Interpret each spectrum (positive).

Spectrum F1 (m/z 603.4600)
67.0545;287[C5H7+] 69.0701;332[C5H9+] 81.0697;122[C6H9+] 83.0857;365[C6H11+] 95.0855;310[C7H11+] 97.1009;136[C7H13+] 109.1012;289[C8H13+] 121.1007;132[C9H13+] 195.0990;103[C9H16NaO3+] 603.4626;999[C35H64NaO6+ precursor]
Call: Ion formula probably C35H64NaO6+. Retention time: 588 s.

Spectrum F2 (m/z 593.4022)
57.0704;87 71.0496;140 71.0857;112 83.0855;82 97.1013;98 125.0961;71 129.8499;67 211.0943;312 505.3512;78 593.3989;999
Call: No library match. Formula: undetermined. Fragments with one fitting formula: 125.0961 C8H13O+, 97.1013 C7H13+, 83.0855 C6H11+, 71.0857 C5H11+, 71.0496 C4H7O+, 57.0704 C4H9+. Retention time: 569 s.

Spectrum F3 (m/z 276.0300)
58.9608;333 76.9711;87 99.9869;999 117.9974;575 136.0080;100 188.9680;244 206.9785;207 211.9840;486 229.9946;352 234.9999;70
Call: Likely inorganic or metal-containing ion. Retention time: 717 s.

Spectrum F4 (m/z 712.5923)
57.0703;864[C4H9+] 59.0496;380[C3H7O+] 71.0858;999[C5H11+] 85.1012;500[C6H13+] 95.0855;273[C7H11+] 97.1009;238[C7H13+] 271.2628;289[C17H35O2+] 411.3466;503 412.3504;239 439.3786;365
Call: Ion formula probably C38H82NO10+. Retention time: 580 s.
Chance of each structure for C38H78O10 [M+NH4]+: 11% CCCCCCCCCCCCCCOCC(C)OCC(C)OCC(C)OCC(C)OCC(C)OCC(C)OCCOCCOCCO; 4% CCCCCCCCCCCOCC(C)OCC(C)OCC(C)OCC(C)OCC(C)OCC(C)OCC(C)OCC(C)OCC(C)O (in silico); 85% not listed

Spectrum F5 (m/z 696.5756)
57.0703;272[C4H9+] 71.0493;579[C4H7O+] 71.0857;474[C5H11+] 81.0700;467[C6H9+] 95.0854;679[C7H11+] 109.1009;409[C8H13+] 383.3160;999[C23H43O4+] 409.3323;297[C25H45O4+] 423.3095;321[C25H43O5+] 591.4958;327[C37H67O5+ (loss of C4H11NO2)]
Call: Ion formula probably C41H78NO7+. Retention time: 647 s.

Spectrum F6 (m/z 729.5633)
57.0703;300[C4H9+] 71.0494;288[C4H7O+] 71.0857;341[C5H11+] 81.0700;303[C6H9+] 83.0856;156[C6H11+] 95.0853;375[C7H11+] 109.1012;184[C8H13+] 319.2243;999[C18H32NaO3+] 445.2915;207[C25H42NaO5+] 729.5662;694[C43H78NaO7+ precursor]
Call: Ion formula probably C43H78NaO7+. Retention time: 679 s.

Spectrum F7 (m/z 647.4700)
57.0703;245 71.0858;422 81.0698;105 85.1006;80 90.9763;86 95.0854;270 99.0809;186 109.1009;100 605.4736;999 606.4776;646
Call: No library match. Formula: undetermined. Fragments with one fitting formula: 109.1009 C8H13+, 99.0809 C6H11O+, 95.0854 C7H11+, 85.1006 C6H13+, 81.0698 C6H9+, 71.0858 C5H11+, 57.0703 C4H9+. Retention time: 663 s.

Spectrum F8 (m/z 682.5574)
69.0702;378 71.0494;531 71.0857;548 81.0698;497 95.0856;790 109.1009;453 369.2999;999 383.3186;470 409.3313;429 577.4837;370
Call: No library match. Formula: undetermined. Fragments with one fitting formula: 109.1009 C8H13+, 95.0856 C7H11+, 81.0698 C6H9+, 71.0857 C5H11+, 71.0494 C4H7O+, 69.0702 C5H9+. Retention time: 626 s.

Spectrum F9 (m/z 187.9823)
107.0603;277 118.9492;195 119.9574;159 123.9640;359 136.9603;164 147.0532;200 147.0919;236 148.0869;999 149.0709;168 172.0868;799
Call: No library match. Formula: undetermined. Retention time: 571 s.

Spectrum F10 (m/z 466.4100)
57.0703;318[C4H9+] 71.0858;323[C5H11+] 73.0649;76[C4H9O+] 85.1012;242[C6H13+] 87.0440;94[C4H7O2+] 89.0597;999 97.1011;71[C7H13+] 131.1065;166[C7H15O2+] 257.2475;134 315.2890;92
Call: [M+NH4]+ of C25H52O6; a weak lead is CCCCCCCCCCCCCCCOCCOCCOCCOCCOCCO or something close to it. Likely class: Organooxygen compounds. Retention time: 522 s.
Chance of each structure for C25H52O6 [M+NH4]+: 12% CCCCCCCCCCCCCCCOCCOCCOCCOCCOCCO; 5% CCCCCCCCCCCCCOCC(C)OCC(C)OCCOCCOCCO; 83% not listed

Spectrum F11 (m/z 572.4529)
57.0703;238[C4H9+] 67.0546;388[C5H7+] 71.0493;470[C4H7O+] 71.0860;306[C5H11+] 95.0855;308[C7H11+] 109.1012;999[C8H13+] 173.1168;311[C9H17O3+] 299.1847;986[C16H27O5+] 383.3158;800[C23H43O4+ (loss of C9H19NO3)] 467.3731;712[C28H51O5+ (loss of C4H11NO2)]
Call: Ion formula probably C32H62NO7+. Retention time: 585 s.

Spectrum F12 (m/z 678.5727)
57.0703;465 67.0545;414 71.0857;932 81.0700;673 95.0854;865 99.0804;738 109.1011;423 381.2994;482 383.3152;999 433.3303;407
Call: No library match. Formula: undetermined. Fragments with one fitting formula: 109.1011 C8H13+, 99.0804 C6H11O+, 95.0854 C7H11+, 81.0700 C6H9+, 71.0857 C5H11+, 67.0545 C5H7+, 57.0703 C4H9+. Retention time: 675 s.

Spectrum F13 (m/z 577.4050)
57.0704;674[C4H9+] 67.0544;529[C5H7+] 69.0701;360[C5H9+] 71.0857;701[C5H11+] 81.0699;605[C6H9+] 83.0856;530[C6H11+] 85.1011;351[C6H13+] 95.0855;999[C7H11+] 97.1011;342[C7H13+] 109.1011;698[C8H13+]
Call: Ion formula probably C32H58NaO7+. Retention time: 583 s.

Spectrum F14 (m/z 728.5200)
57.0704;100[C4H9+] 71.0858;90[C5H11+] 81.0701;94[C6H9+] 85.1013;63[C6H13+] 86.0965;426[C5H12N+] 95.0858;120[C7H11+] 109.1010;63[C8H13+] 146.9817;999[C2H5NaO4P+] 545.4548;99 669.4432;70[C35H67NaO8P+ (loss of C3H9N)]
Call: C38H76NNaO8P+; most likely C38H76NO8P as [M+Na]+. No structure assigned. Likely class: Glycerophospholipids. Retention time: 528 s.

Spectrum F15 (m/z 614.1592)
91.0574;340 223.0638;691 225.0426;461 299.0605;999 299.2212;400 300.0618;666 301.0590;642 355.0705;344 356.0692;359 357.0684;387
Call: Likely siloxane background ion. Retention time: 586 s.

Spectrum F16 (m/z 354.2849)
57.0703;74[C4H9+] 59.0495;122[C3H7O+] 83.0858;92[C6H11+] 91.0574;127 103.0754;999[C5H11O2+] 276.8729;82 285.0100;95 308.8995;357 312.3260;260 313.3286;117
Call: Ion formula probably C17H40NO6+. Likely class: Organooxygen compounds. Retention time: 536 s.
Chance of each structure for C17H36O6 [M+NH4]+: 21% CCCCOCCOCCOCOCCOCCOCCCC; 7% CCCCCCOCCOCCOCCOCCOCCOC; 72% not listed

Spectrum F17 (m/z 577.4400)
57.0703;642[C4H9+] 67.0548;274[C5H7+] 71.0858;529[C5H11+] 81.0703;338[C6H9+] 85.1015;374[C6H13+] 95.0855;515[C7H11+] 109.1015;306[C8H13+] 383.3175;332 405.2992;302[C23H42NaO4+ (loss of C10H20O2)] 577.4438;999[C33H62NaO6+ precursor]
Call: Ion formula probably C33H62NaO6+. Retention time: 627 s.

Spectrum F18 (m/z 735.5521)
57.0703;531[C4H9+] 71.0494;908[C4H7O+] 71.0857;589[C5H11+] 81.0699;642[C6H9+] 91.0541;373[C7H7+] 93.0699;372[C7H9+] 95.0855;642[C7H11+] 383.3152;369[C23H43O4+] 479.3119;509[C29H44NaO4+] 735.5523;999[C45H76NaO6+ precursor]
Call: Ion formula probably C45H76NaO6+. Retention time: 702 s.

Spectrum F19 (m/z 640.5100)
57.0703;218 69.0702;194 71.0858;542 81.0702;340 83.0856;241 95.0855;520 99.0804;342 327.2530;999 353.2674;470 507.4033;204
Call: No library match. Formula: undetermined. Fragments with one fitting formula: 99.0804 C6H11O+, 95.0855 C7H11+, 83.0856 C6H11+, 81.0702 C6H9+, 71.0858 C5H11+, 69.0702 C5H9+, 57.0703 C4H9+. Retention time: 597 s.

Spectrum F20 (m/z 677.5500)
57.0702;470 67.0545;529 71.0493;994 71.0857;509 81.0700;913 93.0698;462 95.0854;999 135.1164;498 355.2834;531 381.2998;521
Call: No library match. Candidate ion formulas, none certain: C45H73O4+ (100% of fragment height). Top candidate: [M+H]+ of C45H72O4. Assuming C45H73O4+: fragment formulas: 381.2998 C23H41O4+, 355.2834 C21H39O4+, 135.1164 C10H15+, 95.0854 C7H11+, 93.0698 C7H9+, 81.0700 C6H9+, 71.0857 C5H11+, 71.0493 C4H7O+, 67.0545 C5H7+, 57.0702 C4H9+. Retention time: 653 s.

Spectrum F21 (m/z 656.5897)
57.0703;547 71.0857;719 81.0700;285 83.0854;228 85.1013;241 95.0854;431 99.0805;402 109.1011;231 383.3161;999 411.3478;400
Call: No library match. Formula: undetermined. Fragments with one fitting formula: 109.1011 C8H13+, 99.0805 C6H11O+, 95.0854 C7H11+, 85.1013 C6H13+, 83.0854 C6H11+, 81.0700 C6H9+, 71.0857 C5H11+, 57.0703 C4H9+. Retention time: 631 s.

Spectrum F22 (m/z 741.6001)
57.0704;894[C4H9+] 67.0546;358[C5H7+] 69.0702;346[C5H9+] 71.0858;999[C5H11+] 81.0700;652[C6H9+] 85.1013;499[C6H13+] 95.0856;897[C7H11+] 109.1011;513[C8H13+] 467.4112;941[C29H55O4+] 468.4100;494
Call: Ion formula probably C45H82NaO6+. Retention time: 596 s.

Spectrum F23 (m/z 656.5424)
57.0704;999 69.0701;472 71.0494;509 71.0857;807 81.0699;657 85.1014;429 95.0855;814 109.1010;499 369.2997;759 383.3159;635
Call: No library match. Candidate ion formulas, none certain: C38H74NO7+ (97% of fragment height). Fragments with one fitting formula: 109.1010 C8H13+, 95.0855 C7H11+, 85.1014 C6H13+, 81.0699 C6H9+, 71.0857 C5H11+, 71.0494 C4H7O+, 69.0701 C5H9+, 57.0704 C4H9+. Retention time: 623 s.

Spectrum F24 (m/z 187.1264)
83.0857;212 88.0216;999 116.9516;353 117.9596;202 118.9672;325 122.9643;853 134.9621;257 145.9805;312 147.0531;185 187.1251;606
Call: Ion formula probably C9H19N2S+. This spectrum alone may not be enough to confirm it. Much of the strong signal is not assigned to this ion. Retention time: 530 s.

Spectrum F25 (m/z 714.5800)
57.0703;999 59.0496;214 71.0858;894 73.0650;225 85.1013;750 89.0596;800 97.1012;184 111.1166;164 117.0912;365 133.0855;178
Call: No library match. Formula: undetermined. Fragments with one fitting formula: 117.0912 C6H13O2+, 111.1166 C8H15+, 97.1012 C7H13+, 89.0596 C4H9O2+, 85.1013 C6H13+, 73.0650 C4H9O+, 71.0858 C5H11+, 59.0496 C3H7O+, 57.0703 C4H9+. Retention time: 534 s.

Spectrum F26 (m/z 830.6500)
57.0703;946[C4H9+] 59.0495;321[C3H7O+] 71.0858;864[C5H11+] 73.0649;254[C4H9O+] 85.1012;723[C6H13+] 87.0440;165[C4H7O2+] 89.0597;999[C4H9O2+] 97.1013;209[C7H13+] 117.0909;339[C6H13O2+] 133.0855;185[C6H13O3+]
Call: Ion formula probably C43H92NO13+. Retention time: 553 s.
Chance of each structure for C43H88O13 [M+NH4]+: 11% CCCCCCCCCCCCCOCC(C)OCC(C)OCC(C)OCC(C)OCC(C)OCC(C)OCCOCCOCCOCCOCCOCCO; 3% CCCCCCCCCCCCCCOCC(C)OCC(C)OCC(C)OCC(C)OCC(C)OCCOCCOCCOCCOCCOCCOCCO (in silico); 86% not listed

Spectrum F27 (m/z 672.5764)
57.0702;238[C4H9+] 71.0493;377[C4H7O+] 71.0857;280[C5H11+] 81.0699;291[C6H9+] 95.0855;315[C7H11+] 109.1013;185[C8H13+] 381.3000;290 383.3143;999[C23H43O4+] 384.3195;180 549.4890;173
Call: Ion formula probably C39H78NO7+. Retention time: 645 s.

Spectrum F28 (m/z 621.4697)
57.0703;280[C4H9+] 71.0494;101[C4H7O+] 71.0858;328[C5H11+] 81.0700;243[C6H9+] 85.1013;101[C6H13+] 99.0802;171[C6H11O+] 299.2218;206[C17H31O4+] 323.2549;212[C18H36NaO3+] 327.2541;109[C19H35O4+] 621.4685;999[C35H66NaO7+ precursor]
Call: Ion formula probably C35H66NaO7+. Retention time: 593 s.

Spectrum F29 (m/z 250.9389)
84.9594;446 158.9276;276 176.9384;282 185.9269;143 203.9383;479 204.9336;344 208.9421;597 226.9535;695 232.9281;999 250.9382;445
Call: Likely inorganic or metal-containing ion. Retention time: 747 s.

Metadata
Organism: Escherichia coli
Instrument: Q Exactive
Preparation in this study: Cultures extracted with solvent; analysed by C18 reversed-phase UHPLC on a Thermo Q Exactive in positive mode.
Method: C18 RP-UHPLC positive, Q Exactive
Project: cheese cultures - Jan 2018
MassIVE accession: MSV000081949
